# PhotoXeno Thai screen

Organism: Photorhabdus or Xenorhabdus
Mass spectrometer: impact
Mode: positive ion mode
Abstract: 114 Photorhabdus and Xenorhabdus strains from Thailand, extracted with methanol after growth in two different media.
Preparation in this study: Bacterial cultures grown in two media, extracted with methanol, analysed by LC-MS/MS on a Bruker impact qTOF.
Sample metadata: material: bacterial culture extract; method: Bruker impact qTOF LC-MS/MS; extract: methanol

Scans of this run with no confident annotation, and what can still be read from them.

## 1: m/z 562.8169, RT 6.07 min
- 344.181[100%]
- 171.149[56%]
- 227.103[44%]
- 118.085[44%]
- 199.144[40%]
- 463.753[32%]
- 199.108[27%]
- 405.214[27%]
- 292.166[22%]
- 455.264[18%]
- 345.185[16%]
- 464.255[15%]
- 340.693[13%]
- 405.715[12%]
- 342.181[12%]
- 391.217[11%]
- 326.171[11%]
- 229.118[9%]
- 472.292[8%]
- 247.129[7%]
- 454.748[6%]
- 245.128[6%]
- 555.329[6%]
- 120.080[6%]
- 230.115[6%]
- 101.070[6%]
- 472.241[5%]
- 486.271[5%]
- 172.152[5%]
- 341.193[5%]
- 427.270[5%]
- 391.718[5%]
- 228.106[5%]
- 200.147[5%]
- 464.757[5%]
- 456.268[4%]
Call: By mass alone: 118.085 C5H12NO2+, 101.070 C4H9N2O+.

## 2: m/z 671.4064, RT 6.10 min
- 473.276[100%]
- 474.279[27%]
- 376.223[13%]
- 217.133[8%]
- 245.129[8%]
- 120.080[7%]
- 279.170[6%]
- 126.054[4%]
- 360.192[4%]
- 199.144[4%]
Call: Tentatively CC(C)CC(NC(=O)C(Cc1ccccc1)NC(=O)C1CCCN1C(=O)C1CCCN1C(=O)C(NC(=O)C(N)C(C)C)C(C)C)C(=O)O or a related isomer (C35H54N6O7, [M+H]+). Class: Polypeptides.
Peak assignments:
- 473.276 C25H37N4O5+ (C10H18N2O2 lost)
- 217.133 C13H17N2O+
- 199.144 C10H19N2O2+
- 126.054 C6H8NO2+
Candidates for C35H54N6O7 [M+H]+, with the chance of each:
- CC(C)CC(NC(=O)C(Cc1ccccc1)NC(=O)C1CCCN1C(=O)C1CCCN1C(=O)C(NC(=O)C(N)C(C)C)C(C)C)C(=O)O (58%)
- CCC(C)C(NC(=O)C(Cc1ccccc1)NC(=O)C1CCCN1C(=O)C1CCCN1C(=O)C(NC(=O)C(N)C(C)C)C(C)C)C(=O)O (in silico) (5%)
- other (37%)

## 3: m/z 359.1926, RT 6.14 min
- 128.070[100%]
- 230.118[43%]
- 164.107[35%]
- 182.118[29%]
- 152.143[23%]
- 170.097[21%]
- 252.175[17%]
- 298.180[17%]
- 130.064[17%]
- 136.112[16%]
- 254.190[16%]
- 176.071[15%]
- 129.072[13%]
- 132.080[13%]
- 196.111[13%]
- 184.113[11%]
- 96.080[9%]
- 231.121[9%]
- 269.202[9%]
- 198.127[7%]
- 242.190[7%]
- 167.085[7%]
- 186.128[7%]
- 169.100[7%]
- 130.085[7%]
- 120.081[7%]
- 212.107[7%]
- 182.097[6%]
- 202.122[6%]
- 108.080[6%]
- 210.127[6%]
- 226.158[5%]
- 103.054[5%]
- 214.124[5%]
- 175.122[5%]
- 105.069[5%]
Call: By mass alone: 136.112 C9H14N+. Candidate ion formulas, none certain: C20H27N2O4+ (92% of fragment height).
